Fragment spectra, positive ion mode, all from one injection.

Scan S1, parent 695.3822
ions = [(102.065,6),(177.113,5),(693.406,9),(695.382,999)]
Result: Tentative composition C31H60NaO15+. Another ion of the same compound would help confirm this. Observed at 272 s.

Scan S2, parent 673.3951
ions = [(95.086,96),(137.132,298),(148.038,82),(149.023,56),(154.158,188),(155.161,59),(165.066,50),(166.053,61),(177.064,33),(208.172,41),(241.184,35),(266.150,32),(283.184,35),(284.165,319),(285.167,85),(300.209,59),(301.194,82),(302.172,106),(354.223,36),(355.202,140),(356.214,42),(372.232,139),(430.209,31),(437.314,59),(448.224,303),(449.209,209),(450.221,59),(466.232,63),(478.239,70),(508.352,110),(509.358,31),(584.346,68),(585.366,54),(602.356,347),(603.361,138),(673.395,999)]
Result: Tentative composition C39H53N4O6+. (p = 0.64). Observed at 331 s.

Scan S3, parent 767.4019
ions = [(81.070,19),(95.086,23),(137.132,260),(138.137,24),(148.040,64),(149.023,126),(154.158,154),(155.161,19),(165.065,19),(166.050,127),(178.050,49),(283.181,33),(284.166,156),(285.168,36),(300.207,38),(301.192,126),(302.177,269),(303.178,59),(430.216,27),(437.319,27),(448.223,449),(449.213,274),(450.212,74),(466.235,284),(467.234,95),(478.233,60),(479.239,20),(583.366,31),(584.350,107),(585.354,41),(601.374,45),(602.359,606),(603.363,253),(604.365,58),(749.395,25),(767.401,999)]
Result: Peaks explained: 448.223 C26H30N3O4+, 154.158 C10H20N+, 137.132 C10H17+. Ion C44H55N4O8+, likely [M+H]+ of C44H54N4O8; structure open. (p = 0.81). Observed at 338 s.

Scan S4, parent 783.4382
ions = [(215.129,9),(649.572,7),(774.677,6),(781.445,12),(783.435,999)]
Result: Tentative composition C35H68NaO17+. Another ion of the same compound would help confirm this. Observed at 277 s.

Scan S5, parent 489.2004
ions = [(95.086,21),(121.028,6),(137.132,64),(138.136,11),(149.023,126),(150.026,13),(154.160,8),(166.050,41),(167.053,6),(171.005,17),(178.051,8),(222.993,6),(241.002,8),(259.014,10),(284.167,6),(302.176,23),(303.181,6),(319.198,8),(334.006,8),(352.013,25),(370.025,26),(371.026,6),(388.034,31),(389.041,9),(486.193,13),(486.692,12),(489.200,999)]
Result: Ion C26H30N2NaO6+, likely [M+Na]+ of C26H30N2O6; structure open. Another ion of the same compound would help confirm this. (p = 0.87). Observed at 289 s.

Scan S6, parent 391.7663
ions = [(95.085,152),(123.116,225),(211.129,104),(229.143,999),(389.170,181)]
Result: Low-mass fragments fit 123.116 C9H15+, 95.085 C7H11+. Observed at 281 s.

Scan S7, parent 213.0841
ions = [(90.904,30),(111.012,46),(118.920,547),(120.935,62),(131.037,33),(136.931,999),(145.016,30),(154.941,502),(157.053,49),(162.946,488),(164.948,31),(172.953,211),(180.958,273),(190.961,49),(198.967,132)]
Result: Likely inorganic or metal-containing ion. (p = 0.80). Observed at 267 s.

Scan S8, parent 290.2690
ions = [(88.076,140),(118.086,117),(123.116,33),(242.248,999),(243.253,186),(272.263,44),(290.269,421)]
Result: Tentative composition C16H36NO3+. (p = 0.50). Observed at 320 s.
Ranked candidates for C16H36NO3 [M]+: 43% dodecyl-hydroxy-bis(2-hydroxyethyl)azanium, CCCCCCCCCCCC[N+](O)(CCO)CCO; 57% none of these

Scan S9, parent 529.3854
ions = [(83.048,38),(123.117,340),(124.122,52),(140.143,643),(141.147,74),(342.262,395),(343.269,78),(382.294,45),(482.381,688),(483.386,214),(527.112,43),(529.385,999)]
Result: Main product ions: 342.262 C19H36NO4+, 140.143 C9H18N+, 123.117 C9H15+. Tentative composition C28H53N2O7+. (p = 0.58). Observed at 319 s.

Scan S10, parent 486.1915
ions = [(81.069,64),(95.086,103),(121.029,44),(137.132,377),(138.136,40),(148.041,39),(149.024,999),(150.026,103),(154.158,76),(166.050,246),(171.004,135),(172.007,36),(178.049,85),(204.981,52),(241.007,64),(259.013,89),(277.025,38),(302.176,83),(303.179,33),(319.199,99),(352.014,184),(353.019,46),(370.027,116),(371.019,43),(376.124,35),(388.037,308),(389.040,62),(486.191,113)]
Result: Low-mass fragments fit 137.132 C10H17+, 81.069 C6H9+. Observed at 290 s.

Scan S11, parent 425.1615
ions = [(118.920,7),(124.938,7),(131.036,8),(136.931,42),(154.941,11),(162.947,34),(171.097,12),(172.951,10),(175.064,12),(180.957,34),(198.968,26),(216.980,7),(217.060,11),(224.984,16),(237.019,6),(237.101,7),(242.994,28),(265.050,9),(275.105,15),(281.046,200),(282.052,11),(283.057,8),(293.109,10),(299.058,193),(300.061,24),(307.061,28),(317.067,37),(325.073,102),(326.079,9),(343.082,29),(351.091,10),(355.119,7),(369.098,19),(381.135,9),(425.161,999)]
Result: Likely metal adduct ion. (p = 0.51). Observed at 267 s.

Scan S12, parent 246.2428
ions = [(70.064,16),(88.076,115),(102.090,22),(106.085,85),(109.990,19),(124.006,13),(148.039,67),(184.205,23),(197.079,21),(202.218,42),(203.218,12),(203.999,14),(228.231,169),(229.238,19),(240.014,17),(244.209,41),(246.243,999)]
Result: Neutral losses: H2O to 228.231. Composition C14H32NO2+; not identified further. Likely class: Fatty Acyls. This scan alone may not settle the call. (p = 0.98). Observed at 274 s.

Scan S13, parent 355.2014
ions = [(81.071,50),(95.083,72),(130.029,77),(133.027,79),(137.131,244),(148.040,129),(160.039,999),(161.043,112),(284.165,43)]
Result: Tentative composition C21H27N2O3+. Likely class: Isoindoles and derivatives. (p = 0.85). Observed at 333 s.

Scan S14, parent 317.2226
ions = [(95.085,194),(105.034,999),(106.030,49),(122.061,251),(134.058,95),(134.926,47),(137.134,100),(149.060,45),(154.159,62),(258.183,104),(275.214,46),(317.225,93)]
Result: Low-mass fragments fit 154.159 C10H20N+, 95.085 C7H11+. Candidate ion formulas, none certain: C19H29N2O2+, score 0.56. The first would be C19H28N2O2 as [M+H]+. Observed at 277 s.

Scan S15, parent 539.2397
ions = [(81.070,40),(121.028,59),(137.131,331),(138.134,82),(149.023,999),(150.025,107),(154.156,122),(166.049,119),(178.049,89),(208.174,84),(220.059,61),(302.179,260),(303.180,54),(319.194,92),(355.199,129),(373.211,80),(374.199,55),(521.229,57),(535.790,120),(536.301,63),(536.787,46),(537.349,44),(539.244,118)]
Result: Main product ions: 178.049 C9H8NO3+, 166.049 C8H8NO3+, 149.023 C8H5O3+, 137.131 C10H17+. Ion C29H35N2O8+, likely [M+H]+ of C29H34N2O8; structure open. (p = 0.83). Observed at 288 s.

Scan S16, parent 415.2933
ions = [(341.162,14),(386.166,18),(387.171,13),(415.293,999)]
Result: Composition C23H40N2NaO3+; not identified further. Another ion of the same compound would help confirm this. Observed at 313 s.

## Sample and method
Source given for the study: Marine Sediment
Mass spectrometer: impact
Study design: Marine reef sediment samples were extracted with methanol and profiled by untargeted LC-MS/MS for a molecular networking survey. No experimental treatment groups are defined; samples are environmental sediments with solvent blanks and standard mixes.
Run details: material: marine reef sediment; method: C18 RP-UHPLC, positive mode, Bruker maXis Impact; extract: 50% methanol
Dataset: SEED Sediment Samples Dec 2018
